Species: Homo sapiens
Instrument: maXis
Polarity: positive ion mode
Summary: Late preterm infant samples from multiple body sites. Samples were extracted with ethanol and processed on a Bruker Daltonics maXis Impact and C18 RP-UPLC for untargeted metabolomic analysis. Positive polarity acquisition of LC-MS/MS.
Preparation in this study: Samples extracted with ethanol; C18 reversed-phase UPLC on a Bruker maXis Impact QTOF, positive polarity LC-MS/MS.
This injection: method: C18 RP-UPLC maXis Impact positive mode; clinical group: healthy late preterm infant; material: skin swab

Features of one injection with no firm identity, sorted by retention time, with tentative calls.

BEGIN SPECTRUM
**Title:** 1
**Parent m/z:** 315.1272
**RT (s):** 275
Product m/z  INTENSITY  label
105.034  33  C7H5O+
106.037  3
107.048  1
121.028  1
149.022  1
149.061  100  C9H9O2+
150.064  10
209.061  3
210.065  1
215.028  3
END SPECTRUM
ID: Likely Diethylene glycol dibenzoate, O=C(OCCOCCOC(=O)c1ccccc1)c1ccccc1 or a close isomer (C18H18O5, [M+H]+). Confidence 0.89.
Structure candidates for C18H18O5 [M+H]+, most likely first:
- 0.48 Diethylene glycol dibenzoate, O=C(OCCOCCOC(=O)c1ccccc1)c1ccccc1
- 0.52 other

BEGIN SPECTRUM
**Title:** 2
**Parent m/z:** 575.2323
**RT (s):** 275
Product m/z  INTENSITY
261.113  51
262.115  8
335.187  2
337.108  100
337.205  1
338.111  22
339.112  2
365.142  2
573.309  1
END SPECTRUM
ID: Best ion formula, uncertain: C31H36NaO9+. Confidence 0.60.

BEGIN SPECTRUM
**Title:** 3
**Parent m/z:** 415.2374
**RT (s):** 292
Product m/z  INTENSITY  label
79.054  5  C6H7+
81.069  8  C6H9+
83.050  5  C5H7O+
83.087  19  C6H11+
93.072  7  C7H9+
95.086  4  C7H11+
97.072  4
97.102  52  C7H13+
99.044  4  C5H7O2+
107.046  4
107.087  24  C8H11+
111.080  4  C7H11O+
119.089  5
125.097  100  C8H13O+
126.099  12
133.104  6
135.082  16  C9H11O+
137.099  5
143.106  8  C8H15O2+
147.116  5  C11H15+
149.096  4  C10H13O+
151.114  4
153.091  12  C9H13O2+
171.104  25
189.114  45  C9H17O4+
207.105  4
209.127  4
227.131  60
228.133  12
263.084  5
397.220  9  C21H33O7+ (loss of H2O)
413.216  5
415.235  30  C21H35O8+ (precursor)
END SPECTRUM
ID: Best ion formula, uncertain: C21H35O8+. Confidence 0.67.

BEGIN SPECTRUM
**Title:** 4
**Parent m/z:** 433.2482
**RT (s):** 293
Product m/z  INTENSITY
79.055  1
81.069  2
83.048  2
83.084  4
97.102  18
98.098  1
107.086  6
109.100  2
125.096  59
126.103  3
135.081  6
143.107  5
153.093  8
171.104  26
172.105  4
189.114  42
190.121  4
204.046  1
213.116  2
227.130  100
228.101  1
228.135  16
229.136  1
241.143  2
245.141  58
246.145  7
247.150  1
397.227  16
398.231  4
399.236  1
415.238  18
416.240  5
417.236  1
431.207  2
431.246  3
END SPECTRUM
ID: Probably not a sample metabolite as such: magnesium adduct ion, MgC18H39N3O5S+. Confidence 0.54.

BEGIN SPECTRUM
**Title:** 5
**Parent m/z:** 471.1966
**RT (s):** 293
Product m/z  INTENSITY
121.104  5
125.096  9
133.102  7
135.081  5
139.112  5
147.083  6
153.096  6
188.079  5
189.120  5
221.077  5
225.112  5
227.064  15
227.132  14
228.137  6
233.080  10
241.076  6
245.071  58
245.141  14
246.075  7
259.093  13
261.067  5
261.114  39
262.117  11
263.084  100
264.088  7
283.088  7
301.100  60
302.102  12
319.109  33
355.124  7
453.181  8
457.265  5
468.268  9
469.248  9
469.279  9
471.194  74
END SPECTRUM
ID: Best ion formula, uncertain: C24H32NaO8+. A better scan would help confirm this. Some main peaks are unassigned, so the spectrum may be mixed.

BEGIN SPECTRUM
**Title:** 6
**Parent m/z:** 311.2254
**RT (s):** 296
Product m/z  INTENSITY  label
81.071  11  C6H9+
93.069  12  C7H9+
95.051  15  C6H7O+
95.086  18  C7H11+
97.100  14  C7H13+
105.034  48  C7H5O+
107.050  9  C7H7O+
107.088  13  C8H11+
109.064  8  C7H9O+
109.102  13  C8H13+
117.073  9
119.087  15  C9H11+
125.061  11  C7H9O2+
125.094  9
133.101  16  C10H13+
135.080  9  C9H11O+
135.118  15  C10H15+
139.112  14  C9H15O+
141.093  8  C8H13O2+
145.104  12
149.061  100  C9H9O2+
149.097  9  C10H13O+
153.094  8
155.108  9  C9H15O2+
157.100  8  C12H13+
159.119  7
163.111  17  C11H15O+
165.090  11  C10H13O2+
165.131  9
175.115  9
177.131  10
179.106  7  C11H15O2+
235.088  10
291.198  7
293.214  19  C18H29O3+ (loss of H2O)
309.203  15
END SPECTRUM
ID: Best ion formula, uncertain: C18H31O4+. A better scan would help confirm this. Confidence 0.88.

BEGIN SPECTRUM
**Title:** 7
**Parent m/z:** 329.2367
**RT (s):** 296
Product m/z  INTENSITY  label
83.049  10  C5H7O+
93.070  10  C7H9+
95.051  5  C6H7O+
95.085  4  C7H11+
97.102  6  C7H13+
99.082  5  C6H11O+
105.034  22  C7H5O+
105.070  5  C8H9+
107.086  12  C8H11+
109.102  25  C8H13+
121.103  14  C9H13+
123.080  4  C8H11O+
125.097  6  C8H13O+
127.111  5  C8H15O+
131.089  7
133.104  12
135.120  7
139.113  26  C9H15O+
145.104  5
147.117  5  C11H15+
149.062  100  C9H9O2+
149.099  8
149.135  6
150.064  6
151.113  18  C10H15O+
155.109  18
157.125  32  C9H17O2+
167.107  5  C10H15O2+
173.118  12  C9H17O3+
174.122  5
179.111  5
193.125  6
211.135  12  C12H19O3+
275.204  16  C18H27O2+ (loss of 3 H2O)
293.214  41  C18H29O3+ (loss of 2 H2O)
294.218  6
END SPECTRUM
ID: A weak lead: FA 18:2;O3, C18H32O5, [M+H]+. Confidence 0.57.

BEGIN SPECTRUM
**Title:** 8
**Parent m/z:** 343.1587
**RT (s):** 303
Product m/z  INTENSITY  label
93.072  8  C7H9+
105.034  83  C7H5O+
105.069  5  C8H9+
106.037  11
109.104  6
119.051  5  C8H7O+
123.083  7  C8H11O+
125.098  8  C8H13O+
135.082  5  C9H11O+
149.065  7
149.097  10  C10H13O+
151.113  5  C10H15O+
153.091  5  C9H13O2+
161.098  6  C11H13O+
163.077  100  C10H11O2+
164.078  12
229.072  6
247.090  9
END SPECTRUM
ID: [M+H]+ of C20H22O5; best candidate, uncertain: Di(propylene glycol) dibenzoate, CC(COCC(C)OC(=O)c1ccccc1)OC(=O)c1ccccc1. Likely class: Benzene and substituted derivatives. Confidence 0.58.
Structure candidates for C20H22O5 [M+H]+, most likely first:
- 0.58 Di(propylene glycol) dibenzoate, CC(COCC(C)OC(=O)c1ccccc1)OC(=O)c1ccccc1
- 0.11 2-(2-benzoyloxypropoxy)propyl benzoate, CC(COC(=O)c1ccccc1)OCC(C)OC(=O)c1ccccc1
- 0.10 3-(3-benzoyloxypropoxy)propyl benzoate, O=C(OCCCOCCCOC(=O)c1ccccc1)c1ccccc1
- 0.09 2-(1-benzoyloxypropan-2-yloxy)propyl benzoate, CC(COC(=O)c1ccccc1)OC(C)COC(=O)c1ccccc1
- 0.12 other

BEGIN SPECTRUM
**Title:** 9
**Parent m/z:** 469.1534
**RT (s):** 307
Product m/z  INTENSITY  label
95.049  1
99.046  1  C5H7O2+
107.087  1  C8H11+
129.053  1
149.060  1  C9H9O2+
150.064  1
233.083  3  C13H13O4+
241.150  1
261.112  2
277.071  2
347.119  1
367.172  1
381.101  2  C21H17O7+ (loss of C2H9NaO2)
382.100  1
466.260  1
467.227  2
467.263  2
469.152  100  C23H26NaO9+ (precursor)
END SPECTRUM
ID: C23H26NaO9+; most likely C23H26O9 as [M+Na]+. No structure assigned. A better scan would help confirm this. Confidence 0.73.
Structure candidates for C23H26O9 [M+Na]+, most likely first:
- 0.16 O=C(OCCOCCOC(=O)c1ccccc1C(=O)OCCOCCO)c1ccccc1 (in silico)
- 0.84 other

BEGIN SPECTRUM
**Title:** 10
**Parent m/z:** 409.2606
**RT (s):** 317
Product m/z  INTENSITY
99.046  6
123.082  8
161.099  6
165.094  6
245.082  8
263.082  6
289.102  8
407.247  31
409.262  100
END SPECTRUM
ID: Best ion formula, uncertain: C23H37O6+. A better scan would help confirm this.

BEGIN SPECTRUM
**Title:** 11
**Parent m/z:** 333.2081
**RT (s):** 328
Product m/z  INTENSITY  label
93.069  2
95.087  4
105.035  25  C7H5O+
106.037  3
109.066  2
109.103  2
121.102  3
145.104  2
149.062  100  C9H9O2+
150.063  13
215.027  3
219.060  2
231.056  2
331.194  2
333.207  7  C20H29O4+ (precursor)
END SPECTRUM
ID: C20H29O4+; most likely C20H28O4 as [M+H]+. No structure assigned. A better scan would help confirm this. Confidence 0.72.

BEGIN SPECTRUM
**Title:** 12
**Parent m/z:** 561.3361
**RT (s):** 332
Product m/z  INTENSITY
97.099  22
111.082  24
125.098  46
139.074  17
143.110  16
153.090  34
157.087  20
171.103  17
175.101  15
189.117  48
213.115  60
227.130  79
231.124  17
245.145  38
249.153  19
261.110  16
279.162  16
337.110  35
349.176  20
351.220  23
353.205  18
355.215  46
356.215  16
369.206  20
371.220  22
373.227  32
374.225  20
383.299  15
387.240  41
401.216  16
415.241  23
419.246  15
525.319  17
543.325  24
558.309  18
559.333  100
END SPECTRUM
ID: Mass differences fit H2O to 543.325, 2 H2O to 525.319. Fragments with one fitting formula: 125.098 C8H13O+.

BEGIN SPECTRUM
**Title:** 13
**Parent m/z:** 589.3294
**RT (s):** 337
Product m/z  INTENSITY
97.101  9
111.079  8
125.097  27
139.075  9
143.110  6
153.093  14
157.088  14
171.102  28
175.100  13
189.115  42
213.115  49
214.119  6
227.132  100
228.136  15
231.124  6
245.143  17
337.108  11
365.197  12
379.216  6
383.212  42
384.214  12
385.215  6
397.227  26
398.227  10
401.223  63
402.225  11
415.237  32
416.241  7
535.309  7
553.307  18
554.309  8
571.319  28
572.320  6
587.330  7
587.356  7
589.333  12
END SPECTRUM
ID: Best ion formula, uncertain: C29H49O12+. Another ion of the same compound would help confirm this.

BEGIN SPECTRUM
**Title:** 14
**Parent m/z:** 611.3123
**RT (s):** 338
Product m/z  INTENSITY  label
111.082  3  C7H11O+
125.090  1
137.096  2
145.103  2  C11H13+
171.101  1
175.099  2
185.126  1
189.112  1  C9H17O4+
197.083  5  C10H13O4+
211.095  4
213.115  2
227.130  4  C12H19O4+
267.164  1
293.176  1  C17H25O4+
337.112  3
349.203  2
351.183  2
365.142  3
385.195  3  C21H30NaO5+
401.216  3
415.240  1
423.204  22
424.209  5
425.209  1
437.218  10
438.211  3
608.324  2
608.404  2
609.346  9
611.311  100  C29H48NaO12+ (precursor)
END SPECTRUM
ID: Best ion formula, uncertain: C29H48NaO12+.

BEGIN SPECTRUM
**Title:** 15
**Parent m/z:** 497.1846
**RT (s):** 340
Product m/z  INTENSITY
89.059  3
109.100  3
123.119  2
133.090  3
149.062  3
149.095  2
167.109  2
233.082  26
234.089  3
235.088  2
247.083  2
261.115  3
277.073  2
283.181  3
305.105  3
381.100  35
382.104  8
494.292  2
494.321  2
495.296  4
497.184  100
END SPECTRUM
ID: Best ion formula, uncertain: C25H30NaO9+. A better scan would help confirm this.
